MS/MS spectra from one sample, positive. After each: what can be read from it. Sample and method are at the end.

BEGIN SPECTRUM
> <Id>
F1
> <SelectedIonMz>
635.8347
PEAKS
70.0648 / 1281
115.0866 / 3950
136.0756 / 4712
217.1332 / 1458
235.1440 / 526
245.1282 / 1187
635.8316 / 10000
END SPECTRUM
Fragments with one fitting formula: 115.0866 C5H11N2O+, 70.0648 C4H8N+. Often a marker: 70.0648 (proline immonium); isomers are possible. Formula: undetermined. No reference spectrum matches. It comes off at 11.4 min.

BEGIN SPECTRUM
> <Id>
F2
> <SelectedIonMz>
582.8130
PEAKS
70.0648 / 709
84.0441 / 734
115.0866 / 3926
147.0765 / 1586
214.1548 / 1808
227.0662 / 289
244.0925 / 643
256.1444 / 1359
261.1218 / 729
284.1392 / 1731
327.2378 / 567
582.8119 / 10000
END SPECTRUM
Fragments with one fitting formula: 115.0866 C5H11N2O+, 70.0648 C4H8N+. Often a marker: 70.0648 (proline immonium); isomers are possible. Formula: undetermined. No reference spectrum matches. It comes off at 9.1 min.

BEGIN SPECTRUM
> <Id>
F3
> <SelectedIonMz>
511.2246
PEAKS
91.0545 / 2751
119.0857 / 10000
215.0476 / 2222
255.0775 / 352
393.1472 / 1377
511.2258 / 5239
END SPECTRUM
Formula candidates: C29H36O6P+ 0.23; C36H31O3+ 0.12. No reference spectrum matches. It comes off at 11.6 min.

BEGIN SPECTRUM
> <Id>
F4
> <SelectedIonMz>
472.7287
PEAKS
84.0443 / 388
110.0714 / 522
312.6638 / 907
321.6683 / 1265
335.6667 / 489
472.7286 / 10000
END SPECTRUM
Reads as inorganic or metal-containing ion. Confidence 0.80. It comes off at 8.8 min.

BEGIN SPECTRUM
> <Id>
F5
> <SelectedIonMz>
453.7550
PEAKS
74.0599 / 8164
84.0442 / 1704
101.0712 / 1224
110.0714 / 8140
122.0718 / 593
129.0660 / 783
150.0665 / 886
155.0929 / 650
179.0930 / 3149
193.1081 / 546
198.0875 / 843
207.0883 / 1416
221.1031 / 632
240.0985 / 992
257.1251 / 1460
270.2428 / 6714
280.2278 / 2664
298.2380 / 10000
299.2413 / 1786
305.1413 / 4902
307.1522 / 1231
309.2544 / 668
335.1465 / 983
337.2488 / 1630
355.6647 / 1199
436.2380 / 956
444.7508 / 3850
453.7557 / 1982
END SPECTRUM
Fragments with one fitting formula: 101.0712 C4H9N2O+, 74.0599 C3H8NO+. Formula: undetermined. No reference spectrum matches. It comes off at 8.8 min.

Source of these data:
Sample origin: Burkholderia cenocepacia
MS platform: impact II
Preparation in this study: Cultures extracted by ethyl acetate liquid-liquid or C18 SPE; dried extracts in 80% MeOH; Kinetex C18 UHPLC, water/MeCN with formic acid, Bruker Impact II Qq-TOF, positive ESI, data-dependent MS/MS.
Sample metadata: extract: C18 solid-phase extraction; time: 24 h; medium: SCFM2; dose: 30 uM; strain: K56-2
Dataset: Burkholderia trimethoprim SCFM2vsLB
Repository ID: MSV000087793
